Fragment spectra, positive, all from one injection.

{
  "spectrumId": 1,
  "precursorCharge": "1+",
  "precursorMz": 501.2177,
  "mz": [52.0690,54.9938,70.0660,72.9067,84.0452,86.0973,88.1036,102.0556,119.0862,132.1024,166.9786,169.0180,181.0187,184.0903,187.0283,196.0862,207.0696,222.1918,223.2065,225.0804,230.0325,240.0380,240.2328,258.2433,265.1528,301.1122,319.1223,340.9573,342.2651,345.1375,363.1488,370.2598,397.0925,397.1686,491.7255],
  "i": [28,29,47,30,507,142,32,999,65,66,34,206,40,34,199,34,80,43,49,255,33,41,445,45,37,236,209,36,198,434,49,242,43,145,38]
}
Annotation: Fragments with one fitting formula: 132.1024 C6H14NO2+, 119.0862 C9H11+, 102.0556 C4H8NO2+, 86.0973 C5H12N+, 84.0452 C4H6NO+. Commonly read as 84.0452 (glutamate or glutamine fragment), though other structures fit. No formula scored well. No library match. Elutes at 20.8 min.

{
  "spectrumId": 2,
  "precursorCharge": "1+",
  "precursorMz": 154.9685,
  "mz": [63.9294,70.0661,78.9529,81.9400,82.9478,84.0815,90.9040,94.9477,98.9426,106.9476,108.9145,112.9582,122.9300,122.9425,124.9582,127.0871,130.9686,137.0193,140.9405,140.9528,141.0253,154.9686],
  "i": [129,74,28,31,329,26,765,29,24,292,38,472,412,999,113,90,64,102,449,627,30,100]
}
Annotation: Likely inorganic or metal-containing ion. (p = 0.80). Elutes at 20.8 min.

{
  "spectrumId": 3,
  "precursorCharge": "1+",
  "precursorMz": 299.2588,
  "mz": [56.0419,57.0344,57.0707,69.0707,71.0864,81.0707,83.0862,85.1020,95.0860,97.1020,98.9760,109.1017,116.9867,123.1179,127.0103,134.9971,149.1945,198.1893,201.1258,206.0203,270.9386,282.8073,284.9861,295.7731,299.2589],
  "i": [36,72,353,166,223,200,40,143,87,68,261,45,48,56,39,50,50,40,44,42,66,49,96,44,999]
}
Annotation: Probably MG 15:0, C18H36O4, as [M+H-H2O]+. (p = 0.76). Elutes at 20.8 min.
Annotated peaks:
m/z 299.2589 C18H35O3+ (precursor)
m/z 123.1179 C9H15+
m/z 109.1017 C8H13+
m/z 97.1020 C7H13+
m/z 95.0860 C7H11+
m/z 85.1020 C6H13+
m/z 83.0862 C6H11+
m/z 81.0707 C6H9+
m/z 71.0864 C5H11+
m/z 69.0707 C5H9+
m/z 57.0707 C4H9+
m/z 57.0344 C3H5O+

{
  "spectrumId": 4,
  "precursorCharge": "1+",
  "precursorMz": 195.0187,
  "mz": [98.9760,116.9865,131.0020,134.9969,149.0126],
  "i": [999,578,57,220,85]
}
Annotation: Reads as calcium adduct ion (CaC4H11O6+). (p = 0.76). Elutes at 20.7 min.

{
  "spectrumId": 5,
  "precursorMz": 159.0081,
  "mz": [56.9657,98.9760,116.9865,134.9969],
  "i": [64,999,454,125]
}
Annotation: Likely inorganic or metal-containing ion. (p = 0.80). Elutes at 20.7 min.

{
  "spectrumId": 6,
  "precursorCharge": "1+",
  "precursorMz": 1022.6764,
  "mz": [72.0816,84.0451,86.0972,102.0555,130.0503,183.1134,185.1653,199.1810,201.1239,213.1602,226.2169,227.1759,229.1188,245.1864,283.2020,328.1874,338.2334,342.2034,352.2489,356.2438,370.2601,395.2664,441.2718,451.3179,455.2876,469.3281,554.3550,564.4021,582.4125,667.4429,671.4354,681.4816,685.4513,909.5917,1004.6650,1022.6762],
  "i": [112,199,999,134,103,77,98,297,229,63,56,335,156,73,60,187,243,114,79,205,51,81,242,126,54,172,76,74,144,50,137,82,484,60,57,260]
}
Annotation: Ion C52H92N7O13+, likely [M+H]+ of C52H91N7O13; structure open. Class: Peptidomimetics. (p = 0.98). Elutes at 20.7 min.
Annotated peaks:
m/z 1022.6762 C52H92N7O13+ (precursor)
m/z 1004.6650 C52H90N7O12+
m/z 909.5917 C46H81N6O12+
m/z 582.4125 C31H56N3O7+
m/z 564.4021 C31H54N3O6+
m/z 469.3281 C25H45N2O6+
m/z 451.3179 C25H43N2O5+
m/z 370.2601 C20H36NO5+
m/z 356.2438 C19H34NO5+
m/z 352.2489 C20H34NO4+
m/z 342.2034 C16H28N3O5+
m/z 338.2334 C19H32NO4+
m/z 328.1874 C15H26N3O5+
m/z 283.2020 C15H27N2O3+
m/z 245.1864 C12H25N2O3+
m/z 229.1188 C10H17N2O4+
m/z 227.1759 C12H23N2O2+
m/z 226.2169 C14H28NO+
m/z 213.1602 C11H21N2O2+
m/z 201.1239 C9H17N2O3+
m/z 199.1810 C11H23N2O+
m/z 185.1653 C10H21N2O+
m/z 183.1134 C9H15N2O2+
m/z 130.0503 C5H8NO3+
m/z 102.0555 C4H8NO2+
m/z 86.0972 C5H12N+
m/z 84.0451 C4H6NO+
m/z 72.0816 C4H10N+
Structure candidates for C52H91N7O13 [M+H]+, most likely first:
Surfactin B, CC(C)CCCCCCCCC1CC(=O)NC(CCC(=O)O)C(=O)NC(CC(C)C)C(=O)NC(CC(C)C)C(=O)NC(C(C)C)C(=O)NC(CC(=O)O)C(=O)NC(CC(C)C)C(=O)NC(CC(C)C)C(=O)O1 30%
CCC(C)CCCCCCCC1CC(=O)NC(CCC(=O)O)C(=O)NC(CC(C)C)C(=O)NC(CC(C)C)C(=O)NC(C(C)C)C(=O)NC(CC(=O)O)C(=O)NC(CC(C)C)C(=O)NC(CC(C)C)C(=O)O1 17%
CCC(C)C1NC(=O)C(CC(C)C)NC(=O)C(CC(=O)O)NC(=O)C(C(C)C)NC(=O)C(CC(C)C)NC(=O)C(CC(C)C)NC(=O)C(CCC(=O)O)NC(=O)CC(CCCCCCCCC(C)C)OC1=O 16%
Surfactin, CCCCCCCCCCCC1CC(=O)NC(CCC(=O)O)C(=O)NC(CC(C)C)C(=O)NC(CC(C)C)C(=O)NC(C(C)C)C(=O)NC(CC(=O)O)C(=O)NC(CC(C)C)C(=O)NC(CC(C)C)C(=O)O1 9%
not listed 28%

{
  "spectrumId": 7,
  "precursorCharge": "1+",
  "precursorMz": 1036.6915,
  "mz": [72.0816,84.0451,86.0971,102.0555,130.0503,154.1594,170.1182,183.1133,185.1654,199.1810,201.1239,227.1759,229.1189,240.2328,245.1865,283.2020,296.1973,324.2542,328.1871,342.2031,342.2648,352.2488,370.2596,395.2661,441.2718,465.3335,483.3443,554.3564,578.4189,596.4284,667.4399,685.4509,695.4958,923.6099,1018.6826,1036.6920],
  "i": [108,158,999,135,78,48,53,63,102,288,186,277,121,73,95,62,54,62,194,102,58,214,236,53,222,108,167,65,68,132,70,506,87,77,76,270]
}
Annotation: Ion C53H94N7O13+, likely [M+H]+ of C53H93N7O13; structure open. Class: Peptidomimetics. (p = 0.99). Elutes at 20.7 min.
Annotated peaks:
m/z 1036.6920 C53H94N7O13+ (precursor)
m/z 1018.6826 C53H92N7O12+
m/z 923.6099 C47H83N6O12+
m/z 596.4284 C32H58N3O7+
m/z 483.3443 C26H47N2O6+
m/z 465.3335 C26H45N2O5+
m/z 370.2596 C20H36NO5+
m/z 352.2488 C20H34NO4+
m/z 342.2648 C19H36NO4+
m/z 342.2031 C16H28N3O5+
m/z 328.1871 C15H26N3O5+
m/z 324.2542 C19H34NO3+
m/z 296.1973 C15H26N3O3+
m/z 283.2020 C15H27N2O3+
m/z 245.1865 C12H25N2O3+
m/z 240.2328 C15H30NO+
m/z 229.1189 C10H17N2O4+
m/z 227.1759 C12H23N2O2+
m/z 201.1239 C9H17N2O3+
m/z 199.1810 C11H23N2O+
m/z 185.1654 C10H21N2O+
m/z 183.1133 C9H15N2O2+
m/z 170.1182 C9H16NO2+
m/z 154.1594 C10H20N+
m/z 130.0503 C5H8NO3+
m/z 102.0555 C4H8NO2+
m/z 86.0971 C5H12N+
m/z 84.0451 C4H6NO+
m/z 72.0816 C4H10N+
Structure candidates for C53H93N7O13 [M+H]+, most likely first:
Surfactin C, CC(C)CCCCCCCCCC1CC(O)=NC(CCC(=O)O)C(O)=NC(CC(C)C)C(O)=NC(CC(C)C)C(O)=NC(C(C)C)C(O)=NC(CC(=O)O)C(O)=NC(CC(C)C)C(O)=NC(CC(C)C)C(=O)O1 30%
CCCCCCCCCCCCC1CC(=O)NC(CCC(=O)O)C(=O)NC(CC(C)C)C(=O)NC(CC(C)C)C(=O)NC(C(C)C)C(=O)NC(CC(=O)O)C(=O)NC(CC(C)C)C(=O)NC(CC(C)C)C(=O)O1 15%
CC(C)CCCCCCCCCCC1OC(=O)C(CC(C)C)NC(=O)C(CC(C)C)NC(=O)C(CC(=O)O)NC(=O)C(C(C)C)NC(=O)C(CC(C)C)NC(=O)C(CC(C)C)NC(=O)C(CCC(=O)O)NC1=O 7%
CCC(C)CCCCCCCCC1CC(O)=NC(CCC(=O)O)C(O)=NC(CC(C)C)C(O)=NC(CC(C)C)C(O)=NC(C(C)C)C(O)=NC(CC(=O)O)C(O)=NC(CC(C)C)C(O)=NC(CC(C)C)C(=O)O1 6%
CCC(C)CCCCCCCCC1CC(=O)NC(CCC(=O)O)C(=O)NC(CC(C)C)C(=O)NC(CC(C)C)C(=O)NC(C(C)C)C(=O)NC(CC(=O)O)C(=O)NC(CC(C)C)C(=O)NC(C(C)CC)C(=O)O1 5%
not listed 37%

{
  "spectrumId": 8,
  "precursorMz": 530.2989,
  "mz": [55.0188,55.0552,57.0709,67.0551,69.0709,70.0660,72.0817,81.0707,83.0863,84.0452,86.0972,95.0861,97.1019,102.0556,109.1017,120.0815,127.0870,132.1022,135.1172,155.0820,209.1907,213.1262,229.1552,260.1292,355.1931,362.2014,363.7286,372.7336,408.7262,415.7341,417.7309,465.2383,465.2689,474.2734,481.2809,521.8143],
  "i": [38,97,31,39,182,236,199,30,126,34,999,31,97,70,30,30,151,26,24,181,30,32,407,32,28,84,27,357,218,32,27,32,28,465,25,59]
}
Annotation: [M+H]+ of C27H39N5O6; a weak lead is CCC(C)C(NC(=O)C1CCCN1C(=O)C(Cc1ccccc1)NC(=O)C1CCCN1C(=O)CN)C(=O)O or something close to it. Class: Polypeptides. (p = 0.52). Elutes at 20.8 min.
Annotated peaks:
m/z 474.2734 C24H36N5O5+
m/z 229.1552 C11H21N2O3+
m/z 155.0820 C7H11N2O2+
m/z 127.0870 C6H11N2O+
m/z 102.0556 C4H8NO2+
m/z 97.1019 C7H13+
m/z 86.0972 C5H12N+
m/z 83.0863 C6H11+
m/z 72.0817 C4H10N+
m/z 70.0660 C4H8N+
m/z 69.0709 C5H9+
m/z 55.0552 C4H7+
Structure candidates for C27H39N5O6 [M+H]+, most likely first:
CCC(C)C(NC(=O)C1CCCN1C(=O)C(Cc1ccccc1)NC(=O)C1CCCN1C(=O)CN)C(=O)O 9%
CC(C)CC(NC(=O)C1CCCN1C(=O)C(Cc1ccccc1)NC(=O)C1CCCN1C(=O)CN)C(=O)O 5%
not listed 86%

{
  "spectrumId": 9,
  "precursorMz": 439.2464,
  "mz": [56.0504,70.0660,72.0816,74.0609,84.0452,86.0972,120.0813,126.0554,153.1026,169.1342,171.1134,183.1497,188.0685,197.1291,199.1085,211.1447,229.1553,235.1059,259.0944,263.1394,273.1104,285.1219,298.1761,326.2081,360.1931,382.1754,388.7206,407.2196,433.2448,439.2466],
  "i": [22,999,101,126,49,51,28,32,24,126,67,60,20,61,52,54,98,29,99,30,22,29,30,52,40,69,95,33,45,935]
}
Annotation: Fragments with one fitting formula: 171.1134 C8H15N2O2+, 169.1342 C9H17N2O+, 86.0972 C5H12N+, 72.0816 C4H10N+. No formula scored well. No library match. Elutes at 20.8 min.

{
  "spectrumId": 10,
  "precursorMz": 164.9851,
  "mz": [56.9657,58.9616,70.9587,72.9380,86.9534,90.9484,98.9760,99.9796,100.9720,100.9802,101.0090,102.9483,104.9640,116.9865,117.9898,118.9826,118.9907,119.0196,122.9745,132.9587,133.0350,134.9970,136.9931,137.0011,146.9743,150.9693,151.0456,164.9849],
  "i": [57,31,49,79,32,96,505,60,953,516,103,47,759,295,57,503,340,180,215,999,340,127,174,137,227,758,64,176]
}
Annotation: Likely inorganic or metal-containing ion. (p = 0.80). Elutes at 20.7 min.

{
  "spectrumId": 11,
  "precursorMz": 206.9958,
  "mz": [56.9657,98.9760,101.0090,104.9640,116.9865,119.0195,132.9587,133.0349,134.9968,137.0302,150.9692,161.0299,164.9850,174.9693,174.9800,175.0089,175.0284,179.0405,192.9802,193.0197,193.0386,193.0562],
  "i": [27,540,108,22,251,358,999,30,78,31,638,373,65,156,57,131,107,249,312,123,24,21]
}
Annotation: Likely inorganic or metal-containing ion. (p = 0.80). Elutes at 20.7 min.

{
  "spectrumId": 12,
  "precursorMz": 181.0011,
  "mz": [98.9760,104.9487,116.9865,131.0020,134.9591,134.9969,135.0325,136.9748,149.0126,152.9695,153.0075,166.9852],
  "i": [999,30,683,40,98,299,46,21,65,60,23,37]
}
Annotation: Likely inorganic or metal-containing ion. (p = 0.80). Elutes at 20.7 min.

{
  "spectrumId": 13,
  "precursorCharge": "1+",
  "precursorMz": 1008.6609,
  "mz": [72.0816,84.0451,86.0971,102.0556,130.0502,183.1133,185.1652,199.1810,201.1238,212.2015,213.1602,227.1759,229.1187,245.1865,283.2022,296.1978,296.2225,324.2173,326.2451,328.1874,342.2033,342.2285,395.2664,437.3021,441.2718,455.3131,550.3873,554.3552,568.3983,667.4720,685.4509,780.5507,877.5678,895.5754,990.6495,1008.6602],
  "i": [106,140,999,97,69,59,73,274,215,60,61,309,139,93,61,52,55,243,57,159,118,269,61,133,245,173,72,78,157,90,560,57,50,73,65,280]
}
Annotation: Ion C51H90N7O13+, likely [M+H]+ of C51H89N7O13; structure open. Class: Peptidomimetics. (p = 0.97). Elutes at 20.7 min.
Annotated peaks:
m/z 1008.6602 C51H90N7O13+ (precursor)
m/z 990.6495 C51H88N7O12+
m/z 667.4720 C40H63N2O6+
m/z 437.3021 C24H41N2O5+
m/z 342.2285 C18H32NO5+
m/z 342.2033 C16H28N3O5+
m/z 328.1874 C15H26N3O5+
m/z 326.2451 C17H32N3O3+
m/z 324.2173 C18H30NO4+
m/z 296.2225 C17H30NO3+
m/z 296.1978 C15H26N3O3+
m/z 283.2022 C15H27N2O3+
m/z 245.1865 C12H25N2O3+
m/z 229.1187 C10H17N2O4+
m/z 227.1759 C12H23N2O2+
m/z 213.1602 C11H21N2O2+
m/z 212.2015 C13H26NO+
m/z 201.1238 C9H17N2O3+
m/z 199.1810 C11H23N2O+
m/z 185.1652 C10H21N2O+
m/z 183.1133 C9H15N2O2+
m/z 130.0502 C5H8NO3+
m/z 102.0556 C4H8NO2+
m/z 86.0971 C5H12N+
m/z 84.0451 C4H6NO+
m/z 72.0816 C4H10N+
Structure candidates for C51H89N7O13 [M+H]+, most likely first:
Surfactin A, CC(C)CCCCCCCC1CC(=O)NC(CCC(=O)O)C(=O)NC(CC(C)C)C(=O)NC(CC(C)C)C(=O)NC(C(C)C)C(=O)NC(CC(=O)O)C(=O)NC(CC(C)C)C(=O)NC(CC(C)C)C(=O)O1 30%
CCC(C)CCCCCCC1CC(=O)NC(CCC(=O)O)C(=O)NC(CC(C)C)C(=O)NC(CC(C)C)C(=O)NC(C(C)C)C(=O)NC(CC(=O)O)C(=O)NC(CC(C)C)C(=O)NC(C(C)CC)C(=O)O1 16%
CCC(C)CCCCCCC1CC(=O)NC(CCC(=O)O)C(=O)NC(CC(C)C)C(=O)NC(CC(C)C)C(=O)NC(C(C)C)C(=O)NC(CC(=O)O)C(=O)NC(CC(C)C)C(=O)NC(CC(C)C)C(=O)O1 16%
CCC(C)C1NC(=O)C(CC(C)C)NC(=O)C(CC(=O)O)NC(=O)C(C(C)C)NC(=O)C(CC(C)C)NC(=O)C(CC(C)C)NC(=O)C(CCC(=O)O)NC(=O)CC(CCCCCCCC(C)C)OC1=O 13%
not listed 25%

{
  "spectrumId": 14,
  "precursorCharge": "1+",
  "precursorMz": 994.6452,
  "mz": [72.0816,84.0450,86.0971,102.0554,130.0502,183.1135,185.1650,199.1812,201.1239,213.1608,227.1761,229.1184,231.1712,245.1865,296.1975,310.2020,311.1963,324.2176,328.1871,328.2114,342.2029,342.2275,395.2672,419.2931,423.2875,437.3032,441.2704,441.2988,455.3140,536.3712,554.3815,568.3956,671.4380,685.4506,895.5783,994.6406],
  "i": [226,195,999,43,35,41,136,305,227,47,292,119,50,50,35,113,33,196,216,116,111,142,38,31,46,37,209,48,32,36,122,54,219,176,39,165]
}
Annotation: [M+H]+ of C50H87N7O13; a weak lead is CC(C)CCCCCCCC1CC(=O)NC(CCC(=O)O)C(=O)NC(CC(C)C)C(=O)NC(CC(C)C)C(=O)NC(C(C)C)C(=O)NC(CC(=O)O)C(=O)NC(CC(C)C)C(=O)NC(C(C)C)C(=O)O1 or something close to it. Class: Peptidomimetics. (p = 0.52). Elutes at 20.7 min.
Annotated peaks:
m/z 994.6406 C50H88N7O13+ (precursor)
m/z 554.3815 C29H52N3O7+
m/z 441.2704 C20H41O10+
m/z 342.2275 C16H30N4O4+•
m/z 342.2029 C16H28N3O5+
m/z 328.1871 C15H26N3O5+
m/z 324.2176 C18H30NO4+
m/z 310.2020 C17H28NO4+
m/z 245.1865 C12H25N2O3+
m/z 231.1712 C11H23N2O3+
m/z 229.1184 C10H17N2O4+
m/z 227.1761 C12H23N2O2+
m/z 213.1608 C11H21N2O2+
m/z 201.1239 C9H17N2O3+
m/z 199.1812 C11H23N2O+
m/z 185.1650 C10H21N2O+
m/z 183.1135 C9H15N2O2+
m/z 102.0554 C4H8NO2+
m/z 86.0971 C5H12N+
m/z 84.0450 C4H6NO+
m/z 72.0816 C4H10N+
Structure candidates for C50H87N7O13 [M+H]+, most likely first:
CC(C)CCCCCCCC1CC(=O)NC(CCC(=O)O)C(=O)NC(CC(C)C)C(=O)NC(CC(C)C)C(=O)NC(C(C)C)C(=O)NC(CC(=O)O)C(=O)NC(CC(C)C)C(=O)NC(C(C)C)C(=O)O1 27%
CCC(C)CCCCCCC1CC(=O)NC(CCC(=O)O)C(=O)NC(CC(C)C)C(=O)NC(CC(C)C)C(=O)NC(C(C)C)C(=O)NC(CC(=O)O)C(=O)NC(CC(C)C)C(=O)NC(C(C)C)C(=O)O1 12%
Lipopeptide NO, CC(C)CCCCCCC1CC(=O)NC(CCC(=O)O)C(=O)NC(CC(C)C)C(=O)NC(CC(C)C)C(=O)NC(C(C)C)C(=O)NC(CC(=O)O)C(=O)NC(CC(C)C)C(=O)NC(CC(C)C)C(=O)O1 5%
not listed 56%

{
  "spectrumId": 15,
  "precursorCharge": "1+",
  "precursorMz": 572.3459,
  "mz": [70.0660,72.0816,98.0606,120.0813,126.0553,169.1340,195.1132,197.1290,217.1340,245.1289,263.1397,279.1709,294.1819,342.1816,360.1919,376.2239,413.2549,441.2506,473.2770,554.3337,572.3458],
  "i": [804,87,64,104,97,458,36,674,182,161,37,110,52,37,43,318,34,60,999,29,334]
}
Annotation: [M+H]+ of C30H45N5O6; a weak lead is CC(C)CC(NC(=O)C(Cc1ccccc1)NC(=O)C1CCCN1C(=O)C1CCCN1C(=O)C(N)C(C)C)C(=O)O or something close to it. Class: Polypeptides. (p = 0.52). Elutes at 20.8 min.
Annotated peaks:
m/z 572.3458 C30H46N5O6+ (precursor)
m/z 473.2770 C25H37N4O5+
m/z 441.2506 C24H33N4O4+
m/z 376.2239 C20H30N3O4+
m/z 294.1819 C15H24N3O3+
m/z 279.1709 C15H23N2O3+
m/z 245.1289 C14H17N2O2+
m/z 217.1340 C13H17N2O+
m/z 197.1290 C10H17N2O2+
m/z 169.1340 C9H17N2O+
m/z 126.0553 C6H8NO2+
m/z 120.0813 C8H10N+
m/z 98.0606 C5H8NO+
m/z 72.0816 C4H10N+
m/z 70.0660 C4H8N+
Structure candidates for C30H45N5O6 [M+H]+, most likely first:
CC(C)CC(NC(=O)C(Cc1ccccc1)NC(=O)C1CCCN1C(=O)C1CCCN1C(=O)C(N)C(C)C)C(=O)O 36%
not listed 64%

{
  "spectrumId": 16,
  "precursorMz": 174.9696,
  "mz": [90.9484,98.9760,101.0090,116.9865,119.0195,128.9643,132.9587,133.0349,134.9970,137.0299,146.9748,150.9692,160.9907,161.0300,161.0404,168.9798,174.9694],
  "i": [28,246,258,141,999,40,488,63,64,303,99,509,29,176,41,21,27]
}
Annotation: Reads as iron adduct ion (FeC4H7O4+). (p = 0.69). Elutes at 20.7 min.

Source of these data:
Species: Bacillus amyloliquefaciens
Instrument: Q Exactive
Preparation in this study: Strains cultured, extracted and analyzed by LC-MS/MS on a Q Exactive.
Run details: strain: GZYCT-4
Dataset: Tiny Earth JGI strains Batch 1
Accession: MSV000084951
